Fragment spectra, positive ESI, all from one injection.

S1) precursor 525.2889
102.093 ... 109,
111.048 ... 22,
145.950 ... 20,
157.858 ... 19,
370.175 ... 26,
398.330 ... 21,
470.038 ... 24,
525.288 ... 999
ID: The ion is C22H46NaO12+. Another ion of the same compound would help confirm this. Eluted at 2.3 min.

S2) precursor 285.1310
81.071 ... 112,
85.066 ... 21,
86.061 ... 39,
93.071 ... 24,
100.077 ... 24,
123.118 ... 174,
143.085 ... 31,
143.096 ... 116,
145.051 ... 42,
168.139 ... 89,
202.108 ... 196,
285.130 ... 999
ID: By mass alone: 143.085 C11H11+. Eluted at 2.7 min.

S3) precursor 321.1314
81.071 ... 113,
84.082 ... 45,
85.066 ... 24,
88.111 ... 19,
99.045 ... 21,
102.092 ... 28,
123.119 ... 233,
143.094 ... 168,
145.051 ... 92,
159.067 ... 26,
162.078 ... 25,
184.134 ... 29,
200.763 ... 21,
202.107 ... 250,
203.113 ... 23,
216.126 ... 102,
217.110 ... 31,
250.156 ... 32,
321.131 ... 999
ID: By mass alone: 145.051 C7H5N4+, 102.092 C5H12NO+, 99.045 C5H7O2+. Eluted at 2.6 min.

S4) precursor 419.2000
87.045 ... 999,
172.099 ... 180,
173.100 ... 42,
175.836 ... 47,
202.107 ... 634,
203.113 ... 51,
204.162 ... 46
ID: By mass alone: 87.045 C4H7O2+. Formula candidates: C22H31N2O4S+, score 0.31. Eluted at 2.2 min.

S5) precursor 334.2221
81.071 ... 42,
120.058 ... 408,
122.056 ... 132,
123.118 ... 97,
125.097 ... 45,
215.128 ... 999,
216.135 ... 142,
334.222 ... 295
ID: Formula candidates: C16H32NO6+, score 0.61. Under C16H32NO6+: assigned ions: 215.128 C11H19O4+, 125.097 C8H13O+, 81.071 C6H9+. Eluted at 2.2 min.

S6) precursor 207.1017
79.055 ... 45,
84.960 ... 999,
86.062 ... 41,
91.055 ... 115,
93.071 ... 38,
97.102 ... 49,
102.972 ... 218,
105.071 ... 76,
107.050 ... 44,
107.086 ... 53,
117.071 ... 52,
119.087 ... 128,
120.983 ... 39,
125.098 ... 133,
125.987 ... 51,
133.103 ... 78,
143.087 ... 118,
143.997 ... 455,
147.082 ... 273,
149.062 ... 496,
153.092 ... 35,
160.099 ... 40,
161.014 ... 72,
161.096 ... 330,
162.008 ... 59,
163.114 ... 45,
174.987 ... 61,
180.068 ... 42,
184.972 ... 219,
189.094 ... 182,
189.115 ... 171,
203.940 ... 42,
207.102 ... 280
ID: Ion formula probably C12H15O3+. This scan alone may not settle the call. Much of the strong signal is not assigned to this ion. Eluted at 2.8 min.

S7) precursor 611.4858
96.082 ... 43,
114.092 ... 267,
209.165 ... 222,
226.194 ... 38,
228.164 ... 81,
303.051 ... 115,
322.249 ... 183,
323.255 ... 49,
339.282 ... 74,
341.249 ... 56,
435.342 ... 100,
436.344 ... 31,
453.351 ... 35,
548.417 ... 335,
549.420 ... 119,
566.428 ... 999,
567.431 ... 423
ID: Mass differences fit C2H7N to 566.428. By mass alone: 114.092 C6H12NO+. Eluted at 2.6 min.

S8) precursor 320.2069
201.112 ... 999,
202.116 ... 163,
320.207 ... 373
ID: Formula candidates: C15H30NO6+, score 0.40. Eluted at 1.9 min.

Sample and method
MS platform: Q-Exactive
Run type: blank
Method: Q-Exactive LC-MS/MS
Data set: 3D-Maize I
